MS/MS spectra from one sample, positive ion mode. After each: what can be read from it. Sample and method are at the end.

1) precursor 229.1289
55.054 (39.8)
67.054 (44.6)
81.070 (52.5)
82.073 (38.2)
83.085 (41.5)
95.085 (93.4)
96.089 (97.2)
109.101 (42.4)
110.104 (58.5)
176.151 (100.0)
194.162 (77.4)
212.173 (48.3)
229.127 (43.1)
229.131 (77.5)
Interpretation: Unassigned. Energy setting: 30.

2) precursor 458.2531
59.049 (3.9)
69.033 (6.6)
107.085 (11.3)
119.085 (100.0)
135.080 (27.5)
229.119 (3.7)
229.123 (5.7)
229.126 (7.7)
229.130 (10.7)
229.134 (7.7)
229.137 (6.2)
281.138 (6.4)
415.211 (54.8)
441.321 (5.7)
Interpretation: By mass alone: 135.080 C9H11O+, 119.085 C9H11+, 107.085 C8H11+, 69.033 C4H5O+. Energy setting: 30.

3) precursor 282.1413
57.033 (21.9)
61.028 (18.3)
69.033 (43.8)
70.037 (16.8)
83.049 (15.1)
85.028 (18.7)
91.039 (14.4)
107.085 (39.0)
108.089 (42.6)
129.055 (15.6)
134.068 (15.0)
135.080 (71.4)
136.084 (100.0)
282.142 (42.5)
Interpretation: Ion formula C15H21O5+; adduct and structure open. What was isolated is the M+1 isotope of that ion. Estimated probability 0.97. Energy setting: 30.

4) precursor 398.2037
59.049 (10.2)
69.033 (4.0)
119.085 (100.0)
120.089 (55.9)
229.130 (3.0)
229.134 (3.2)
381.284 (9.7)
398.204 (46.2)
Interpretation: Ion formula C24H29O5+; adduct and structure open. What was isolated is the M+1 isotope of that ion. Estimated probability 0.94. Energy setting: 30.

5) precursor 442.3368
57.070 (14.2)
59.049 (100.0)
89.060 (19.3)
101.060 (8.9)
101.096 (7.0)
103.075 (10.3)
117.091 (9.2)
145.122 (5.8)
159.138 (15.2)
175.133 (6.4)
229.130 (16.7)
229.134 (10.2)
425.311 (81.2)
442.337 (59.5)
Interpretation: Best ion formula, uncertain: C21H48NO8+. Estimated probability 0.69. Energy setting: 30.
Structure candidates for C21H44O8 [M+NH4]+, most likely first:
  41% PPG (7), CC(O)COC(C)COC(C)COC(C)COC(C)COC(C)COC(C)CO
  59% other
Fragment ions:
  m/z 442.337 C21H48NO8+ (precursor)
  m/z 425.311 C21H45O8+ loss of NH3
  m/z 175.133 C9H19O3+
  m/z 159.138 C9H19O2+
  m/z 145.122 C8H17O2+
  m/z 117.091 C6H13O2+
  m/z 103.075 C5H11O2+
  m/z 101.096 C6H13O+
  m/z 101.060 C5H9O2+
  m/z 89.060 C4H9O2+
  m/z 59.049 C3H7O+
  m/z 57.070 C4H9+

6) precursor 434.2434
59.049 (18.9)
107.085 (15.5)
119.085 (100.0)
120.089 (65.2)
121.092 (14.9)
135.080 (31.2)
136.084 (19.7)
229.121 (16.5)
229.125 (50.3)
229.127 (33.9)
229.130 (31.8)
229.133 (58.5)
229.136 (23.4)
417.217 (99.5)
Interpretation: Best ion formula, uncertain: C26H32N3O3+. Estimated probability 0.82. Energy setting: 30.
Fragment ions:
  m/z 417.217 C26H29N2O3+ loss of NH3
  m/z 135.080 C9H11O+
  m/z 119.085 C9H11+
  m/z 107.085 C8H11+
  m/z 59.049 C3H7O+

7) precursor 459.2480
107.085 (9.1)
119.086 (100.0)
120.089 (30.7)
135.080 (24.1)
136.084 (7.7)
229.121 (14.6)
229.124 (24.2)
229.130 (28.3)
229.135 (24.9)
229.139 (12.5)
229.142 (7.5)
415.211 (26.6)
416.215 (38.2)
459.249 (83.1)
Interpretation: By mass alone: 135.080 C9H11O+, 119.086 C9H11+, 107.085 C8H11+. Energy setting: 30.

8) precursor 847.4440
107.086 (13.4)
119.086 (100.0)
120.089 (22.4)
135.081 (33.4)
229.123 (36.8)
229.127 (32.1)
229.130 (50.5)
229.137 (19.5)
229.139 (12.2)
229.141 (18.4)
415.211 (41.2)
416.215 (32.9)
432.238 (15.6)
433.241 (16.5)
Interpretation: By mass alone: 135.081 C9H11O+, 119.086 C9H11+, 107.086 C8H11+. Energy setting: 30.

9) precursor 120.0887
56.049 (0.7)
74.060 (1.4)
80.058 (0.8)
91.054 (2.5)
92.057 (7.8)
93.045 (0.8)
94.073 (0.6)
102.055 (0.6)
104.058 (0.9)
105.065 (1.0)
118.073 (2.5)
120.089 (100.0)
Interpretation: Ion formula C9H11+; adduct and structure open. What was isolated is the M+1 isotope of that ion. Energy setting: 30.

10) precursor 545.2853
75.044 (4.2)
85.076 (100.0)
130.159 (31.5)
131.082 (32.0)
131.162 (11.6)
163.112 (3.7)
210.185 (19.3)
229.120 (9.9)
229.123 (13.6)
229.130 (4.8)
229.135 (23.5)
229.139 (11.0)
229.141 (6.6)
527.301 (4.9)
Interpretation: By mass alone: 131.082 C5H11N2O2+, 130.159 C8H20N+, 85.076 C4H9N2+. Energy setting: 30.

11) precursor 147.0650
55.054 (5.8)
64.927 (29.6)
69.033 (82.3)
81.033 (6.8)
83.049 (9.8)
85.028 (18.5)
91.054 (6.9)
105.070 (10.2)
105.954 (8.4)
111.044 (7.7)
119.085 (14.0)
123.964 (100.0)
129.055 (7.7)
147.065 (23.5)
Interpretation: Ion formula C6H11O4+; adduct and structure open. Energy setting: 30.

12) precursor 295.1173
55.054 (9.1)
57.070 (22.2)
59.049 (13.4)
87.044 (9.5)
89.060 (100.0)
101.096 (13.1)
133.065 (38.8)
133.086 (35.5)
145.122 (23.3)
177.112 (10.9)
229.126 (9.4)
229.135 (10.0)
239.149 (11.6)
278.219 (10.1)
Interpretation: Best ion formula, uncertain: C15H19O6+. Estimated probability 0.89. Energy setting: 30.
Fragment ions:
  m/z 133.086 C6H13O3+ loss of C9H6O3
  m/z 133.065 C9H9O+ loss of C6H10O5
  m/z 101.096 C6H13O+ loss of C9H6O5
  m/z 89.060 C4H9O2+
  m/z 87.044 C4H7O2+
  m/z 59.049 C3H7O+
  m/z 57.070 C4H9+
  m/z 55.054 C4H7+

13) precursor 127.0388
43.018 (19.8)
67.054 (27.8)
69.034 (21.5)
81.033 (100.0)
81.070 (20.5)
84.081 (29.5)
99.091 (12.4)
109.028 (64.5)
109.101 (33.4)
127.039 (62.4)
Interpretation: Precursor loses H2O to 109.028, CH2O2 to 81.033. By mass alone: 109.028 C6H5O2+, 81.033 C5H5O+, 69.034 C4H5O+, 67.054 C5H7+, 43.018 C2H3O+. Energy setting: 30.

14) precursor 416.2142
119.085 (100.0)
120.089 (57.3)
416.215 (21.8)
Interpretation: Best ion formula, uncertain: C17H30N5O7+. This spectrum alone may not be enough to confirm it. Estimated probability 0.56. Energy setting: 30.
Fragment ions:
  m/z 416.215 C17H30N5O7+ (precursor)
  m/z 119.085 C9H11+

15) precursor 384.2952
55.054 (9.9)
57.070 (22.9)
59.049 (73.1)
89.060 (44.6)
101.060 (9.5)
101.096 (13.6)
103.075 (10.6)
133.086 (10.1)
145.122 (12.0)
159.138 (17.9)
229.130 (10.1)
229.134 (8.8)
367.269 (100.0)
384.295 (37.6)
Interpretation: Ion C18H42NO7+, likely [M+NH4]+ of C18H38O7; structure open. Class: Organooxygen compounds. Estimated probability 0.88. Energy setting: 30.
Structure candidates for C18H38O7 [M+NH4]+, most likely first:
  7% CCCCOCCCOCCOCCOCCOCCOCCOC (in silico)
  6% CCCCCOCCOCCOCCOCCOCCOCCOC
  87% other
Fragment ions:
  m/z 384.295 C18H42NO7+ (precursor)
  m/z 367.269 C18H39O7+ loss of NH3
  m/z 159.138 C9H19O2+
  m/z 145.122 C8H17O2+
  m/z 133.086 C6H13O3+
  m/z 103.075 C5H11O2+
  m/z 101.096 C6H13O+
  m/z 101.060 C5H9O2+
  m/z 89.060 C4H9O2+
  m/z 59.049 C3H7O+
  m/z 57.070 C4H9+
  m/z 55.054 C4H7+
